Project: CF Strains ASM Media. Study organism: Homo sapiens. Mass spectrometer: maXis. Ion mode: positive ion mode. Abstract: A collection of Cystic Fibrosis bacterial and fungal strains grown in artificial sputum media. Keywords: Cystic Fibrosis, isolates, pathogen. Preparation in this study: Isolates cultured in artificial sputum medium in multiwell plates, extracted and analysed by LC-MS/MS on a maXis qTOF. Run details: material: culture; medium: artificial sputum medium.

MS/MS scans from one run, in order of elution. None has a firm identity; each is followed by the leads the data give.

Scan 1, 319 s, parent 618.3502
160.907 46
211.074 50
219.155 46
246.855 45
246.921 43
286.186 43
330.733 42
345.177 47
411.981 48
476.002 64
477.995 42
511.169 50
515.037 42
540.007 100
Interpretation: Tentative composition C26H48N7O10+. This spectrum alone may not be enough to confirm it.

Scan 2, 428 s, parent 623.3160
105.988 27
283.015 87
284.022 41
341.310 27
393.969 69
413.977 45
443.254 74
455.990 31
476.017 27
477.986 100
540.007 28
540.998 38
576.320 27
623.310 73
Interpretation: The ion is C27H53NaO12P+. A better scan would help confirm this.

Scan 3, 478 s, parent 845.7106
63.909 11
87.046 20
167.064 10
184.074 100 C5H15NO4P+
185.074 9
203.130 10
204.086 10
257.866 10
393.149 11
453.202 9
661.604 17
662.622 16
666.486 13
808.003 12
Interpretation: Likely the lipid PC O-40:2 (C48H94NO7P, [M+NH4]+). Estimated probability 0.75.

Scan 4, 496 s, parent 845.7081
87.045 10 C4H7O2+
117.104 7
127.129 8
133.090 9
184.074 100 C5H15NO4P+
185.077 16
203.128 9 C10H19O4+
204.085 8
208.010 9
493.378 7 C25H54N2O5P+
519.263 12
661.612 18
666.485 8
845.704 8 C48H98N2O7P+ precursor
Interpretation: Tentatively the lipid PC O-40:2 (C48H94NO7P, [M+NH4]+). Estimated probability 0.58.

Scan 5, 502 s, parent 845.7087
104.108 9 C5H14NO+
179.004 9
184.075 100
185.079 21
186.075 9 C8H12NO4+
204.129 11
213.081 9
399.378 8
659.659 9
661.038 10
661.609 15
661.702 14 C44H89N2O+ (C4H9O6P lost)
662.621 15
843.348 9
Interpretation: Likely formula C48H94NO7P ([M+NH4]+, ion C48H98N2O7P+). Estimated probability 0.75.

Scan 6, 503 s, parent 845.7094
86.113 12
92.067 10
112.120 9
184.074 100
185.082 11 C9H13O4+
203.120 10
208.002 9
231.145 9
280.176 9
371.300 11
399.331 9
452.877 9
661.622 12
662.611 15 C42H80NO4+ (C6H18NO3P lost)
Interpretation: Tentatively the lipid PC O-40:2 (C48H94NO7P, [M+NH4]+). Estimated probability 0.63.

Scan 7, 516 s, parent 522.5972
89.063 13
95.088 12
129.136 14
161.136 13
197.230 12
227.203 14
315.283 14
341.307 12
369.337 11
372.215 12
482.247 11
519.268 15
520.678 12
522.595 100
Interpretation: Tentative composition C36H76N+. Much of the strong signal is not assigned to this ion.

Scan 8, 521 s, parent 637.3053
147.119 9
239.046 5
260.992 6 C5H11O8P2+
264.273 6
337.023 28
393.085 47 C15H23O8P2+
394.086 6
469.116 11 C21H27O8P2+ (C12H24 lost)
525.180 44 C25H35O8P2+ (C8H16 lost)
526.185 17
581.241 100 C29H43O8P2+ (C4H8 lost)
582.245 48
583.247 5
637.303 25 C33H51O8P2+ precursor
Interpretation: Tentative composition C33H51O8P2+. Estimated probability 0.58.
Candidates for C33H50O8P2 [M+H]+, with the chance of each: 47% CC(C)(C)c1ccc(OP2(=O)OCC3(CO2)COP(=O)(Oc2ccc(C(C)(C)C)cc2C(C)(C)C)OC3)c(C(C)(C)C)c1; 53% none of these

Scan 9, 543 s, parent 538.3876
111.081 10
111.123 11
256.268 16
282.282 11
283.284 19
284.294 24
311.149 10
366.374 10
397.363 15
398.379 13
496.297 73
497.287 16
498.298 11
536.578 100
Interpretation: Tentative composition C27H57NO7P+. Much of the strong signal is not assigned to this ion.

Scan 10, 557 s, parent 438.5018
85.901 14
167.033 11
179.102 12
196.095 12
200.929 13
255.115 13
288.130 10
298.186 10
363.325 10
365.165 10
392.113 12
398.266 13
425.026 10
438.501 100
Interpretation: Tentative composition C30H64N+. A better scan would help confirm this. Much of the strong signal is not assigned to this ion.

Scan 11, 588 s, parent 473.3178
86.100 7
197.778 7
229.110 6
249.067 50 C13H14O3P+
250.071 11
305.131 91 C17H22O3P+ (C12H24 lost)
306.134 35
307.134 9
319.219 8
361.193 100 C21H30O3P+ (C8H16 lost)
362.198 20
417.255 21 C25H38O3P+ (C4H8 lost)
418.259 19
471.332 23
Interpretation: Likely formula C29H45O3P ([M+H]+, ion C29H46O3P+). Likely class: Benzene and substituted derivatives. Estimated probability 0.89.
Candidates for C29H45O3P [M+H]+, with the chance of each: 25% CC(C)(C)c1ccc(OP(C)(=O)Oc2ccc(C(C)(C)C)cc2C(C)(C)C)c(C(C)(C)C)c1; 14% bis(2,4-ditert-butylphenyl) methyl phosphite, COP(Oc1ccc(C(C)(C)C)cc1C(C)(C)C)Oc1ccc(C(C)(C)C)cc1C(C)(C)C; 11% Cc1cc(C(C)(C)C)c(OP(O)Oc2ccc(C(C)(C)C)cc2C(C)(C)C)c(C(C)(C)C)c1; 50% none of these

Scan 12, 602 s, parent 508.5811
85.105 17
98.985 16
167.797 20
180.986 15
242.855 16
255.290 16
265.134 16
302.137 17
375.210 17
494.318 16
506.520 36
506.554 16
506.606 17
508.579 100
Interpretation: Tentative composition C35H74N+. Much of the strong signal is not assigned to this ion.

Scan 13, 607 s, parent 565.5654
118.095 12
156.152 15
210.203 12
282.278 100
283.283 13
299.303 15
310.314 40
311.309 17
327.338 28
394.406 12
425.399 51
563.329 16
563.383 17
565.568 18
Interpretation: The ion is C36H73N2O2+. A better scan would help confirm this.

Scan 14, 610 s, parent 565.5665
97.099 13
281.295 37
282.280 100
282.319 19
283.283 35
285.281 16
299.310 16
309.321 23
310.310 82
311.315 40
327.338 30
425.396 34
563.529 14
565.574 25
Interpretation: Tentative composition C36H73N2O2+.

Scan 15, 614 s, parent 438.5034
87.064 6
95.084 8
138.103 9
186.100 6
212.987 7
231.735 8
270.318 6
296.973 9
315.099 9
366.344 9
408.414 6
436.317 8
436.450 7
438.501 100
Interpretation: Tentative composition C30H64N+.

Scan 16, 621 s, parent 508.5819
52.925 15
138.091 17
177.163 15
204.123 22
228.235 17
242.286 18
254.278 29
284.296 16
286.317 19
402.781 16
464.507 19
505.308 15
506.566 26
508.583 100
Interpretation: Tentative composition C35H74N+. Much of the strong signal is not assigned to this ion.

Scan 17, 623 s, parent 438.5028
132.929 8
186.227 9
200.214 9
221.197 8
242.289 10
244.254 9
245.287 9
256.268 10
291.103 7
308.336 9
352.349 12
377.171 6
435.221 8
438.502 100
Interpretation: Tentative composition C30H64N+. A better scan would help confirm this.

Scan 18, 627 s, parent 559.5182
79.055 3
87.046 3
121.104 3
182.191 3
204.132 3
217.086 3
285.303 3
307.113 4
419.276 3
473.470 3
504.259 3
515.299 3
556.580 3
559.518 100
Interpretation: Tentative composition C34H68N2NaO2+. This ion alone may not settle the call.

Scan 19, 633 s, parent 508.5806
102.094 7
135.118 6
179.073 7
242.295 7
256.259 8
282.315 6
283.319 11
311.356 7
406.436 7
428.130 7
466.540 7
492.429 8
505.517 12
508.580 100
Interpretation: Tentative composition C35H74N+. A better scan would help confirm this.

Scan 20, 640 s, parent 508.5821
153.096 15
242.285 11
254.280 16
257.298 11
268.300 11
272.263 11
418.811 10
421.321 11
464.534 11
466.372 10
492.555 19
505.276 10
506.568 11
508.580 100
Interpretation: Tentative composition C35H74N+.

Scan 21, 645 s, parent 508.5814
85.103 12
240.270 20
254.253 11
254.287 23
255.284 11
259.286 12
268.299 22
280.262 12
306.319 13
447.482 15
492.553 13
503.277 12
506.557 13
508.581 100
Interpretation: Tentative composition C35H74N+. Much of the strong signal is not assigned to this ion.

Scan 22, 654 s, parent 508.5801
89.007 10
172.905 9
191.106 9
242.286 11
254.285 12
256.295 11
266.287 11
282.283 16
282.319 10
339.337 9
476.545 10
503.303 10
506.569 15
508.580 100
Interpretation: Tentative composition C35H74N+. A better scan would help confirm this.

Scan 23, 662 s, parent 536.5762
213.019 4
242.285 5 C16H36N+
254.249 5 C16H32NO+
256.263 9 C16H34NO+
281.296 10
282.279 72 C18H36NO+
283.281 7
284.293 13 C18H38NO+
284.323 9
299.308 11
335.328 4
335.358 4
534.558 4
536.576 100 C36H74NO+ precursor
Interpretation: Tentative composition C36H74NO+. Estimated probability 0.58.
Candidates for C36H73NO [M+H]+, with the chance of each: 10% N-octadecyloctadecan-1-imine oxide, CCCCCCCCCCCCCCCCCC=[N+]([O-])CCCCCCCCCCCCCCCCCC; 8% N-octadecyloctadecanamide, CCCCCCCCCCCCCCCCCCNC(=O)CCCCCCCCCCCCCCCCC; 82% none of these

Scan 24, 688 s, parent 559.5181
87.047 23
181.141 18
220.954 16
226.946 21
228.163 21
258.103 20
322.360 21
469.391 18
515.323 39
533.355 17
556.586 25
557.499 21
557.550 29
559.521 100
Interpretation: Tentative composition C34H68N2NaO2+. This ion alone may not settle the call.

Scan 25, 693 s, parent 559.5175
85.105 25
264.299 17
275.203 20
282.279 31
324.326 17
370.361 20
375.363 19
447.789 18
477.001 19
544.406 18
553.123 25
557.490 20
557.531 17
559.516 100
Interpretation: Tentative composition C34H68N2NaO2+. This ion alone may not settle the call. Much of the strong signal is not assigned to this ion.

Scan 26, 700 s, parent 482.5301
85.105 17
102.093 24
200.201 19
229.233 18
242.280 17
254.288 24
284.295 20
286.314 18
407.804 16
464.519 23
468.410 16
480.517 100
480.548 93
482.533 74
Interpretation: Neutral losses: H2O to 464.519.

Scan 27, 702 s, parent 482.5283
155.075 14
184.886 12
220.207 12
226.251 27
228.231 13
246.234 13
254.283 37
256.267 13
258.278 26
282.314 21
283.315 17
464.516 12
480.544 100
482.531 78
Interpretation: Neutral losses: H2O to 464.516.

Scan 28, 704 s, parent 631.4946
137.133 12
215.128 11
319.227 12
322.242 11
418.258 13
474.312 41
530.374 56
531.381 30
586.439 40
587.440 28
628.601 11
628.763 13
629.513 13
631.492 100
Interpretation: Neutral losses: C2H7N to 586.439. By mass alone: 137.133 C10H17+.

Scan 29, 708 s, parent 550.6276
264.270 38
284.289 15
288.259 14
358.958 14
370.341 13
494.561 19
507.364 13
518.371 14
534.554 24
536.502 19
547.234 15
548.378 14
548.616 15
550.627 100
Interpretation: Tentative composition C38H80N+. Much of the strong signal is not assigned to this ion.
